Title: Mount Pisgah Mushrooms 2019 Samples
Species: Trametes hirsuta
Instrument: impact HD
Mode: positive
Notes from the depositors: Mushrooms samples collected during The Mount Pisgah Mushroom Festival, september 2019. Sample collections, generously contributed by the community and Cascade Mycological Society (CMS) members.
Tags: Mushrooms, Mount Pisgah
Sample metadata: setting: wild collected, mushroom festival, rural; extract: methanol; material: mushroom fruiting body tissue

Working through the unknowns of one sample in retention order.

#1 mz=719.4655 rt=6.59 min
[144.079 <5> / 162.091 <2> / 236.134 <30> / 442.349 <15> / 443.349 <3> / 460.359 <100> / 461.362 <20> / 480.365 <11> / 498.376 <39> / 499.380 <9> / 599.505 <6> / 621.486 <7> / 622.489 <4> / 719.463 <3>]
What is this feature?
Tentative composition C39H69NaO8P+. A better scan would help confirm this.

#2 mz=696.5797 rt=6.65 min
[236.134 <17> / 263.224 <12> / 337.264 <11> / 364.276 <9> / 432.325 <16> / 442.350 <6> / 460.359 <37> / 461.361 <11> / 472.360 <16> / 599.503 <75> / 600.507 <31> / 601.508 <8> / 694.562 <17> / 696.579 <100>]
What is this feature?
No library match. Formula: undetermined.

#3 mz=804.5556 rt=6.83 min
[86.067 <10> / 146.959 <95> / 184.054 <4> / 263.223 <4> [C14H31O4+] / 465.232 <7> / 599.502 <30> / 600.506 <13> / 621.485 <99> / 622.488 <46> / 623.494 <10> / 745.480 <73> [C41H71NaO8P+] / 746.483 <35> / 747.485 <8> / 804.555 <100> [C44H80NNaO8P+ (precursor)]]
Annotation?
A weak lead: PC 36:4, C44H80NO8P, [M+Na]+. A better scan would help confirm this. Confidence 0.59.

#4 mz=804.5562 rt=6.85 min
[86.067 <11> / 146.959 <91> / 164.971 <4> / 263.223 <4> [C14H31O4+] / 465.232 <9> / 599.503 <31> / 600.507 <15> / 621.485 <99> / 622.489 <45> / 623.492 <10> / 745.481 <71> [C41H71NaO8P+] / 746.484 <35> / 747.487 <8> / 804.556 <100> [C44H80NNaO8P+ (precursor)]]
What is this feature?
A weak lead: PC 36:4, C44H80NO8P, [M+Na]+. A better scan would help confirm this. Confidence 0.58.

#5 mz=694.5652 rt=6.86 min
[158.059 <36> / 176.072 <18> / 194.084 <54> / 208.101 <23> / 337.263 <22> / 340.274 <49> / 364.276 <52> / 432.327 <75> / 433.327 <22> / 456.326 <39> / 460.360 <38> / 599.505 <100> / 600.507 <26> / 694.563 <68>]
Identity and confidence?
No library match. Formula: undetermined.

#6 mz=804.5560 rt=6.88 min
[86.067 <10> / 146.959 <92> / 164.972 <4> / 465.233 <8> / 599.504 <34> / 600.506 <15> / 601.513 <4> / 621.485 <100> / 622.489 <49> / 623.492 <11> / 745.482 <68> [C41H71NaO8P+] / 746.484 <36> [C41H72NaO8P+•] / 747.488 <7> / 804.556 <98> [C44H80NNaO8P+ (precursor)]]
Annotation?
A weak lead: PC 36:4, C44H80NO8P, [M+Na]+. A better scan would help confirm this. Confidence 0.58.

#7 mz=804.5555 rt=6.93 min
[86.067 <9> / 146.959 <95> / 164.971 <4> / 263.224 <3> / 465.233 <7> / 599.503 <28> / 600.506 <14> / 621.485 <99> / 622.489 <43> / 623.491 <10> / 745.481 <70> [C41H71NaO8P+] / 746.484 <34> / 747.487 <8> / 804.555 <100> [C44H80NNaO8P+ (precursor)]]
Best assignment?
A weak lead: PC 36:4, C44H80NO8P, [M+Na]+. A better scan would help confirm this. Confidence 0.56.

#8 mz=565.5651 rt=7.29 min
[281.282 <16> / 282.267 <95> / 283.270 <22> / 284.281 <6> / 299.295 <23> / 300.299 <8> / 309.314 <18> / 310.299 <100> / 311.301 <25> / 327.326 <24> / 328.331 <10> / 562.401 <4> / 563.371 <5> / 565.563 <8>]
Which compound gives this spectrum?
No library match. Formula candidates: C36H73N2O2+, score 0.14.

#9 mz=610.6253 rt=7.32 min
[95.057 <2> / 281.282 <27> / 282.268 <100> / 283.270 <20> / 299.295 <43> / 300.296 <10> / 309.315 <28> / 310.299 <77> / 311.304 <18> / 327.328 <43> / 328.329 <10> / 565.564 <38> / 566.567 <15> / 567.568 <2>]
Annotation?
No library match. Formula candidates: C38H80N3O2+, score 0.40. Precursor loses C2H7N to 565.564.

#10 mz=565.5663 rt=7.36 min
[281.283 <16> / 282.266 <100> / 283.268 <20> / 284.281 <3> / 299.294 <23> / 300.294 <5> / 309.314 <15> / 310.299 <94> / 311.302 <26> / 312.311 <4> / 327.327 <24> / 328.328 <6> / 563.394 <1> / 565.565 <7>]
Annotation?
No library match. Formula candidates: C36H73N2O2+, score 0.75. Top candidate: [M+H]+ of C36H72N2O2. Assuming C36H73N2O2+: assigned ions: 327.327 C21H43O2+, 309.314 C21H41O+, 299.294 C19H39O2+, 281.283 C19H37O+.

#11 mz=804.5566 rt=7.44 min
[86.067 <12> / 146.959 <90> / 164.971 <5> [C5H3NaO3P+] / 465.234 <7> / 599.502 <31> / 600.507 <13> / 621.485 <94> / 622.488 <47> / 623.493 <9> / 717.446 <7> [C39H67NaO8P+] / 745.480 <71> [C41H71NaO8P+] / 746.486 <34> / 747.492 <7> [C41H73NaO8P+] / 804.554 <100> [C44H80NNaO8P+ (precursor)]]
Annotation?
A weak lead: PC 36:4, C44H80NO8P, [M+Na]+. A better scan would help confirm this. Confidence 0.56.

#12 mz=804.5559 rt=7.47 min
[86.067 <11> / 146.959 <93> / 465.238 <5> / 599.502 <28> / 600.510 <15> / 621.486 <100> / 622.490 <43> / 623.495 <11> / 717.446 <8> [C39H67NaO8P+] / 718.449 <5> / 745.481 <71> [C41H71NaO8P+] / 746.483 <33> / 747.486 <7> / 804.553 <93> [C44H80NNaO8P+ (precursor)]]
What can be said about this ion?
A weak lead: PC 36:4, C44H80NO8P, [M+Na]+. A better scan would help confirm this. Confidence 0.57.

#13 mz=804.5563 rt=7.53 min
[86.067 <14> / 132.078 <5> [C7H11NNa+] / 146.959 <96> / 465.234 <8> / 599.502 <29> / 600.509 <11> / 621.484 <100> / 622.489 <43> / 623.491 <13> / 717.444 <9> [C39H67NaO8P+] / 745.480 <71> [C41H71NaO8P+] / 746.483 <37> [C41H72NaO8P+•] / 747.489 <8> / 804.554 <96> [C44H80NNaO8P+ (precursor)]]
Best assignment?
A weak lead: PC 36:4, C44H80NO8P, [M+Na]+. A better scan would help confirm this. Confidence 0.58.

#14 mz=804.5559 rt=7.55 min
[86.067 <8> / 146.959 <96> / 263.225 <5> / 465.236 <7> [C23H39NaO6P+] / 599.502 <28> / 600.508 <11> / 621.486 <99> / 622.489 <50> / 623.490 <7> / 717.448 <7> [C39H67NaO8P+] / 745.479 <70> [C41H71NaO8P+] / 746.485 <35> [C41H72NaO8P+•] / 747.487 <7> / 804.555 <100> [C44H80NNaO8P+ (precursor)]]
Best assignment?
A weak lead: PC 36:4, C44H80NO8P, [M+Na]+. A better scan would help confirm this. Confidence 0.57.

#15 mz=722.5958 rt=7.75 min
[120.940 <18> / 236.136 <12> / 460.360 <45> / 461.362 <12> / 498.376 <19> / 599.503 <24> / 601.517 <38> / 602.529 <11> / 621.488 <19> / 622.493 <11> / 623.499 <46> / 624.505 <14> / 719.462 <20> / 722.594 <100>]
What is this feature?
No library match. Formula: undetermined.

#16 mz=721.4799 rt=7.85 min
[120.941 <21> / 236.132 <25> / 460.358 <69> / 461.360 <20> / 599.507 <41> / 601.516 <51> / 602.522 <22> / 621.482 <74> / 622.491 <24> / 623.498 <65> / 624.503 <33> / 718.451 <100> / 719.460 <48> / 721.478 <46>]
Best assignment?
Composition C39H71NaO8P+; not identified further.

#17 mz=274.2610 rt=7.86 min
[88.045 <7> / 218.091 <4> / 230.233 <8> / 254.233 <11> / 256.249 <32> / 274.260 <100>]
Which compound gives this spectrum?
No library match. Formula: undetermined. Precursor loses H2O to 256.249.

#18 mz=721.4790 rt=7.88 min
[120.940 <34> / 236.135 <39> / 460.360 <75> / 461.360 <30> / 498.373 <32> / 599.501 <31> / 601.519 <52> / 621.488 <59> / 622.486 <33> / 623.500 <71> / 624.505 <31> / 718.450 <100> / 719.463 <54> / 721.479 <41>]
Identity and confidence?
Composition C39H71NaO8P+; not identified further.

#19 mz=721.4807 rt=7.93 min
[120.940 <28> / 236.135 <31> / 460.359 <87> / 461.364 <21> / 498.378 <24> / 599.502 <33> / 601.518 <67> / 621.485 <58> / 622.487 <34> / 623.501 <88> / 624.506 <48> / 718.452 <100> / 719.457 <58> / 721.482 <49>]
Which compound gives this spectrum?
Composition C39H71NaO8P+; not identified further. A better scan would help confirm this.

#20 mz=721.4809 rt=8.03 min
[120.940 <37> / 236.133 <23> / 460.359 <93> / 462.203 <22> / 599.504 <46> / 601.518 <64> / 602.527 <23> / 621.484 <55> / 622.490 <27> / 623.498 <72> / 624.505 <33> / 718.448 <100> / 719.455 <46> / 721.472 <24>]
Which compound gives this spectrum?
Composition C39H71NaO8P+; not identified further.

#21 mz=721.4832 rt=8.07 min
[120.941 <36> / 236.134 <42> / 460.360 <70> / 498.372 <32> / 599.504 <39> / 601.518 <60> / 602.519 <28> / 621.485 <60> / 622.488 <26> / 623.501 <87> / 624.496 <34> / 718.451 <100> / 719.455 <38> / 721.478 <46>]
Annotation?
Composition C39H71NaO8P+; not identified further.

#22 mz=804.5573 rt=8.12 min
[86.067 <9> / 146.959 <100> / 465.236 <10> / 599.504 <30> / 600.503 <9> / 621.484 <94> / 622.490 <49> [C35H70NNaO4P+] / 623.495 <18> / 717.449 <7> [C39H67NaO8P+] / 736.614 <8> / 745.481 <70> [C41H71NaO8P+] / 746.485 <37> [C41H72NaO8P+•] / 747.486 <11> / 804.554 <91> [C44H80NNaO8P+ (precursor)]]
Which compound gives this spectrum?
Tentative composition C44H80NNaO8P+. A better scan would help confirm this. Confidence 0.56.

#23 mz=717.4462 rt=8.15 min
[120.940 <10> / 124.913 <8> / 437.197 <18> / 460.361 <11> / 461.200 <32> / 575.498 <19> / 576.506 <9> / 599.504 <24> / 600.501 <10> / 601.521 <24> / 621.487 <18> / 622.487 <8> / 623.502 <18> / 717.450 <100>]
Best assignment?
Tentative composition C39H67NaO8P+. A better scan would help confirm this.

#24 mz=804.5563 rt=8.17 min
[86.067 <13> / 146.959 <92> / 502.319 <6> / 599.502 <27> / 600.508 <15> / 621.485 <100> / 622.489 <52> / 623.497 <11> / 717.443 <10> [C39H67NaO8P+] / 736.615 <6> / 745.481 <71> [C41H71NaO8P+] / 746.482 <34> / 747.491 <8> [C41H73NaO8P+] / 804.556 <100> [C44H80NNaO8P+ (precursor)]]
Best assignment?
A weak lead: PC 36:4, C44H80NO8P, [M+Na]+. A better scan would help confirm this. Confidence 0.51.

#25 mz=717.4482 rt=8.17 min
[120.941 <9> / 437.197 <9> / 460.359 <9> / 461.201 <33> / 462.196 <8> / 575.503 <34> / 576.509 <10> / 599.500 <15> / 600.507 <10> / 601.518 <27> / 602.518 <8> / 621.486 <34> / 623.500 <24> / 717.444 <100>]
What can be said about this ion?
Tentative composition C39H67NaO8P+. A better scan would help confirm this.

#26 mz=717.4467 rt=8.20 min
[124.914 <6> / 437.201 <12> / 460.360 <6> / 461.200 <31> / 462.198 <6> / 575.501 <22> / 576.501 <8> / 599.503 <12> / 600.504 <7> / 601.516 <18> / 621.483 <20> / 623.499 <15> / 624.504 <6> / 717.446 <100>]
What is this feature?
Tentative composition C39H67NaO8P+. A better scan would help confirm this.

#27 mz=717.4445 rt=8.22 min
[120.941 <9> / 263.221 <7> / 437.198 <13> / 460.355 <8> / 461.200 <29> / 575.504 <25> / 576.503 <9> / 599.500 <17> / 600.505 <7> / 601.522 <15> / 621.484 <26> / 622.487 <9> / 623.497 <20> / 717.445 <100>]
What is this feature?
Tentative composition C39H67NaO8P+. A better scan would help confirm this.

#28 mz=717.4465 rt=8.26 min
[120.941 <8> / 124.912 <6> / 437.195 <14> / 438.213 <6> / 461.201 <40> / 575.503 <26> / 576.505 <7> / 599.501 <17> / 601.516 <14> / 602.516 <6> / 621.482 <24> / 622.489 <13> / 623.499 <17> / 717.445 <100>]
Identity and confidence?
Tentative composition C39H67NaO8P+. A better scan would help confirm this.

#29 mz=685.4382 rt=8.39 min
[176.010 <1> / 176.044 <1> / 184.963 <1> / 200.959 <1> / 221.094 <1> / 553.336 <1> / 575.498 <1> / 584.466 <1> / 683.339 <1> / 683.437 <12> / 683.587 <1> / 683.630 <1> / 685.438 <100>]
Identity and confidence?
Tentative composition C42H63NaO4P+. This ion alone may not settle the call.
